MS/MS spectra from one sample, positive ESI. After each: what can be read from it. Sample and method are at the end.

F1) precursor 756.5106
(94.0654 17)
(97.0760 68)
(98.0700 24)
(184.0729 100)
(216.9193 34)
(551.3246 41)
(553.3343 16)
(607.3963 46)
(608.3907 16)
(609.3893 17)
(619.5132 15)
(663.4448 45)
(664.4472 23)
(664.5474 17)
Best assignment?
A weak lead: PS O-35:4, C41H74NO9P, [M+H]+. Eluted at 11.5 min.

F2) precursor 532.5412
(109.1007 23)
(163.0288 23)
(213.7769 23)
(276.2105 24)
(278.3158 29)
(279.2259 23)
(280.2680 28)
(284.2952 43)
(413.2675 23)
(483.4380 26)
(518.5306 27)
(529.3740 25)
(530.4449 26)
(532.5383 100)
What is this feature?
Tentative composition C34H71NNaO+. Another ion of the same compound would help confirm this. Much of the strong signal is not assigned to this ion. Eluted at 11.2 min.

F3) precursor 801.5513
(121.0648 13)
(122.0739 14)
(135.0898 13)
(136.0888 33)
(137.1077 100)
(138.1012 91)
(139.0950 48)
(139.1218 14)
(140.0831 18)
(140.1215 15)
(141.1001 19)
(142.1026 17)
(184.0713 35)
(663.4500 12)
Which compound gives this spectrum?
By mass alone: 137.1077 C8H13N2+, 121.0648 C8H9O+. Eluted at 11.4 min.

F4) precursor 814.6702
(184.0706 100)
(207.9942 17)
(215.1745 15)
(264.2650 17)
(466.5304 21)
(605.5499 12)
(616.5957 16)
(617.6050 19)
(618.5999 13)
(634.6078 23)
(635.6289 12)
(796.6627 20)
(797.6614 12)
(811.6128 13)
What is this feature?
Mass differences fit H2O to 796.6627, C6H12O6 to 634.6078. Eluted at 11.0 min.

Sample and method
Sample origin: Homo sapiens
Instrument: maXis
Treatment: culture in medium at set pH
Clinical group: cystic fibrosis
Dose: pH 5.5
Material: cystic fibrosis sputum
Title: WinCF pH Experiment Dec 2015
Keywords: Cystic Fibrosis
MassIVE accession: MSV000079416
